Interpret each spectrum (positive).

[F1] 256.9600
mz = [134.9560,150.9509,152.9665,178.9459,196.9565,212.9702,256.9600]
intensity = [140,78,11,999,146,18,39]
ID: Reads as inorganic or metal-containing ion. Estimated probability 0.80. RT = 49 s

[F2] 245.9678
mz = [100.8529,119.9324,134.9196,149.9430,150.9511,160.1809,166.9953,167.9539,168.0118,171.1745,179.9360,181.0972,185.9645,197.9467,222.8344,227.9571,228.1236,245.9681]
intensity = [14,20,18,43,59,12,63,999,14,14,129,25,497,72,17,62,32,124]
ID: Reads as inorganic or metal-containing ion. Estimated probability 0.80. RT = 52 s

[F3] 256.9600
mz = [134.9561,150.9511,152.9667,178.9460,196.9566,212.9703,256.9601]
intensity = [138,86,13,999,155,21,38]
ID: Reads as inorganic or metal-containing ion. Estimated probability 0.80. RT = 54 s

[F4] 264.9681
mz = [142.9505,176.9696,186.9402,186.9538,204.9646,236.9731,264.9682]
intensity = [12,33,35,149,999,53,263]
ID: Reads as inorganic or metal-containing ion. Estimated probability 0.80. RT = 55 s

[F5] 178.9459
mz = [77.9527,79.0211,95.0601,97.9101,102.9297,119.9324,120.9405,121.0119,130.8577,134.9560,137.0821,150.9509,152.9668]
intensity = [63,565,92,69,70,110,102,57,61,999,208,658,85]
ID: Reads as inorganic or metal-containing ion. Estimated probability 0.80. RT = 56 s

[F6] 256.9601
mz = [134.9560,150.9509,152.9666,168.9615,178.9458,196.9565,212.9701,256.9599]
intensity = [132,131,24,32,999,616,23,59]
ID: Reads as inorganic or metal-containing ion. Estimated probability 0.80. RT = 61 s

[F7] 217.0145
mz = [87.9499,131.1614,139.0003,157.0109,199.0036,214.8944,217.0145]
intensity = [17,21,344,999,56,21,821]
annotation = ["","","C4H4NaO4+ loss of C2H6OS","C4H6NaO5+ loss of C2H4S","C6H8NaO4S+ loss of H2O","","C6H10NaO5S+ (precursor)"]
ID: Best ion formula, uncertain: C6H10NaO5S+. The call may need more than this one scan. Estimated probability 0.67. RT = 62 s

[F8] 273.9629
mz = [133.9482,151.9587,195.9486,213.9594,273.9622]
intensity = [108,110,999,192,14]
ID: Best ion formula, uncertain: C5H6FKN5OS2+. Estimated probability 0.55. RT = 63 s

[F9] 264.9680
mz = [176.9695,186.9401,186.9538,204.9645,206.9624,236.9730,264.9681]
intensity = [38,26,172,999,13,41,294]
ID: Reads as inorganic or metal-containing ion. Estimated probability 0.80. RT = 64 s

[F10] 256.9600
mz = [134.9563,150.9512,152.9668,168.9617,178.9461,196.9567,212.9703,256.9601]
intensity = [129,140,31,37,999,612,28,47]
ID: Reads as inorganic or metal-containing ion. Estimated probability 0.80. RT = 65 s

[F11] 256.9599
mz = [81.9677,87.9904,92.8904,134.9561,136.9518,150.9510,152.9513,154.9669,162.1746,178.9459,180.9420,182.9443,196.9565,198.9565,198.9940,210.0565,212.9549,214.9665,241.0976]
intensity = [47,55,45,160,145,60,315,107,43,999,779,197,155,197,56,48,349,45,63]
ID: Reads as inorganic or metal-containing ion. Estimated probability 0.80. RT = 66 s

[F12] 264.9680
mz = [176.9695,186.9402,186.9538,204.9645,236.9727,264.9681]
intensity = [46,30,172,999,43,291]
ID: Reads as inorganic or metal-containing ion. Estimated probability 0.80. RT = 68 s

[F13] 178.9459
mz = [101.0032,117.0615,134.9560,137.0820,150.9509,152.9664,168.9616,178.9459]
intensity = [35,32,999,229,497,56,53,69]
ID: Reads as inorganic or metal-containing ion. Estimated probability 0.80. RT = 68 s

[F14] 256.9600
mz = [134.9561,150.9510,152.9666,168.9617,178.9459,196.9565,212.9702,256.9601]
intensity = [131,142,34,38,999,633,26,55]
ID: Reads as inorganic or metal-containing ion. Estimated probability 0.80. RT = 71 s

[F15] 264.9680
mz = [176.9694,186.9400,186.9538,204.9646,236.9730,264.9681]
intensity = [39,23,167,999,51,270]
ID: Reads as inorganic or metal-containing ion. Estimated probability 0.80. RT = 72 s

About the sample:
Mass spectrometer: Orbitrap Fusion
Run type: standard
Material: globomycin standard
Method: positive mode, Orbitrap Fusion
Title: Globomycin standard mass spectrums positive and negative mode MS and MS/MS
Keywords: Globomycin standard
